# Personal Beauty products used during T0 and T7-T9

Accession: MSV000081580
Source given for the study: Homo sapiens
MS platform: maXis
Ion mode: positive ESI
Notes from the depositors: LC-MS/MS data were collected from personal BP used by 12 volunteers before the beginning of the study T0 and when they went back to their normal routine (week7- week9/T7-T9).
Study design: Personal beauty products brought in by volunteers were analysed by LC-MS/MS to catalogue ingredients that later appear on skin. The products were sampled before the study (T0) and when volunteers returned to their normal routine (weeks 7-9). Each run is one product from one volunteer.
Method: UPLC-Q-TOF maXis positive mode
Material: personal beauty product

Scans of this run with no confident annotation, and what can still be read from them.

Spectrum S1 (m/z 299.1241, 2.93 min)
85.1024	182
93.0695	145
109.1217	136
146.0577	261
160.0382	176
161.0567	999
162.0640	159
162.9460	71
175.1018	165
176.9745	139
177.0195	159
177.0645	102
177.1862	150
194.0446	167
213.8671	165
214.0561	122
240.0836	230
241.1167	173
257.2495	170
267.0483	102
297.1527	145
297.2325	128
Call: Fragments with one fitting formula: 85.1024 C6H13+. Candidate ion formulas, none certain: C13H19N2O6+ 0.12. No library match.

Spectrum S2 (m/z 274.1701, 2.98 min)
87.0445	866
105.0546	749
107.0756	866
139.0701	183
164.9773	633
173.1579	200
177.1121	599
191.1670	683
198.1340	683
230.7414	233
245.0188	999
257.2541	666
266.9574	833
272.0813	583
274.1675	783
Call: Formula: undetermined. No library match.

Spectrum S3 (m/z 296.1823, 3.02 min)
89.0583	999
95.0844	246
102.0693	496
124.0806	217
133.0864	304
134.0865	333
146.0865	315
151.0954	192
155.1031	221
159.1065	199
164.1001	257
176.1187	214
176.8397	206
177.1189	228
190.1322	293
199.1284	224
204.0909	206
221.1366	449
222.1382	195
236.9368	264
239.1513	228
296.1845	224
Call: Best ion formula, uncertain: C14H27NNaO4+. This ion alone may not settle the call. Some main peaks are unassigned, so the spectrum may be mixed.

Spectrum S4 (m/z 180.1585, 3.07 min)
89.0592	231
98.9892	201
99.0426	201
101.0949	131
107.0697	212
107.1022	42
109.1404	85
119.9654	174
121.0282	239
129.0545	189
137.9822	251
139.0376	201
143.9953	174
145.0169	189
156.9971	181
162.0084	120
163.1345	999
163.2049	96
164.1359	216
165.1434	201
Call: Best ion formula, uncertain: C8H22NO3+. This scan alone may not settle the call. Some main peaks are unassigned, so the spectrum may be mixed.

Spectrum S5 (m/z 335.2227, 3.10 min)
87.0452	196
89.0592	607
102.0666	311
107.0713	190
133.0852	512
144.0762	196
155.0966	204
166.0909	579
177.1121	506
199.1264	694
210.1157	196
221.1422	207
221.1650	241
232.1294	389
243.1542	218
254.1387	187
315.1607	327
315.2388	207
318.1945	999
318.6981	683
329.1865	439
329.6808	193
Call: Best ion formula, uncertain: C20H31O4+. The call may need more than this one scan. Some main peaks are unassigned, so the spectrum may be mixed.

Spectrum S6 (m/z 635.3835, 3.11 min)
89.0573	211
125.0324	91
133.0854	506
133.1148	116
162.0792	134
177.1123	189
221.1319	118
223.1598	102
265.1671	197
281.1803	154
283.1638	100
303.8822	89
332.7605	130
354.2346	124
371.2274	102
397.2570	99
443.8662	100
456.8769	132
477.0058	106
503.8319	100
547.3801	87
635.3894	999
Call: Best ion formula, uncertain: C28H59O15+. This scan alone may not settle the call.

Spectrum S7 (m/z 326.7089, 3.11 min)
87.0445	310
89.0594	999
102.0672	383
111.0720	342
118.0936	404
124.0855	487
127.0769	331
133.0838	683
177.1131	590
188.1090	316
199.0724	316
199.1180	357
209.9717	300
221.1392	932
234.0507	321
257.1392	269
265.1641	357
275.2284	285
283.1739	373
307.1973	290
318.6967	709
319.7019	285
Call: Fragments with one fitting formula: 89.0594 C4H9O2+, 87.0445 C4H7O2+. Formula: undetermined. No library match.

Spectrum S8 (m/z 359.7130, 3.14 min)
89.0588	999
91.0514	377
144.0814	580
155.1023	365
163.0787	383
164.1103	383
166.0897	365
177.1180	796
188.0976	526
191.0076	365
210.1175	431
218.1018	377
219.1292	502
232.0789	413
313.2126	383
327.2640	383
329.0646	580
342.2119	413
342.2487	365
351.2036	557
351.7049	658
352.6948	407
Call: Fragments with one fitting formula: 144.0814 C10H10N+, 89.0588 C4H9O2+. Formula: undetermined. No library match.

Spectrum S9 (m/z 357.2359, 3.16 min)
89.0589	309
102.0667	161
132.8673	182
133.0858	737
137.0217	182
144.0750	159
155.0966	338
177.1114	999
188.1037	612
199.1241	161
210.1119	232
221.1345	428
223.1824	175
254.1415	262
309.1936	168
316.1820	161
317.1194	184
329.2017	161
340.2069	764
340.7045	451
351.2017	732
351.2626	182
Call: Losses from the precursor: NH3 to 340.2069. Fragments with one fitting formula: 89.0589 C4H9O2+. Formula: undetermined. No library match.

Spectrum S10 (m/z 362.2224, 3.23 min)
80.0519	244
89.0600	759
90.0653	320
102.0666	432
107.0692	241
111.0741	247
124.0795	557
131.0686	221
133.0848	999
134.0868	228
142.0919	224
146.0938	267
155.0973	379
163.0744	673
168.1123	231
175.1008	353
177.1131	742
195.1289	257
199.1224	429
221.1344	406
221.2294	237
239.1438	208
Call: Fragments with one fitting formula: 107.0692 C4H11O3+, 89.0600 C4H9O2+. Formula: undetermined. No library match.

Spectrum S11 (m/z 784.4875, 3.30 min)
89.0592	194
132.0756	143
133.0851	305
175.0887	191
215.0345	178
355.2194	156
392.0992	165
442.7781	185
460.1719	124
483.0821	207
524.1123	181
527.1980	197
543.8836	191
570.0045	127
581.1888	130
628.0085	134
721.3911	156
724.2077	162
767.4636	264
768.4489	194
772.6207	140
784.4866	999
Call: Best ion formula, uncertain: C34H74NO18+. This scan alone may not settle the call. Some main peaks are unassigned, so the spectrum may be mixed.

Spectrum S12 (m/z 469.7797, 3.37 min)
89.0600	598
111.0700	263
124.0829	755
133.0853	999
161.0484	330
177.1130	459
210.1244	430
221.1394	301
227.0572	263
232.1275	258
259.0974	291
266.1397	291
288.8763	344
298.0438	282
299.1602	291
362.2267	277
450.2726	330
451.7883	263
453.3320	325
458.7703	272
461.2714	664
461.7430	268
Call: Fragments with one fitting formula: 89.0600 C4H9O2+. Formula: undetermined. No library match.

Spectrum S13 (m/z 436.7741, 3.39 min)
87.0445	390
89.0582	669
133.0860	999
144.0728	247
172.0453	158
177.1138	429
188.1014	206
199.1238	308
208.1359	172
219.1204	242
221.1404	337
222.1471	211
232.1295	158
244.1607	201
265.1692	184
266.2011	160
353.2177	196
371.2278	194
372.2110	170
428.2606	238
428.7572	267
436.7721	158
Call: Fragments with one fitting formula: 89.0582 C4H9O2+, 87.0445 C4H7O2+. Formula: undetermined. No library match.

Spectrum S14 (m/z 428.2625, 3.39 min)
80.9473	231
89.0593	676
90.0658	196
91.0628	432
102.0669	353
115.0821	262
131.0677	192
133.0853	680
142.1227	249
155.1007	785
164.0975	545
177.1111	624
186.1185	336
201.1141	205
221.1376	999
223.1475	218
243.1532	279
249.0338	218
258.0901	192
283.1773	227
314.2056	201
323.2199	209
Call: Fragments with one fitting formula: 89.0593 C4H9O2+. Formula: undetermined. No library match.

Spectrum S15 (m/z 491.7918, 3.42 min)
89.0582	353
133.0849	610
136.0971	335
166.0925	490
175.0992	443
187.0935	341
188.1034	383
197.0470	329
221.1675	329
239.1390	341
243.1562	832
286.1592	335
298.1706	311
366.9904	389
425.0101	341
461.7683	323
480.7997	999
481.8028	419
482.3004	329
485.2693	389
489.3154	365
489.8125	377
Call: Fragments with one fitting formula: 136.0971 C5H14NO3+, 89.0582 C4H9O2+. Formula: undetermined. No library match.
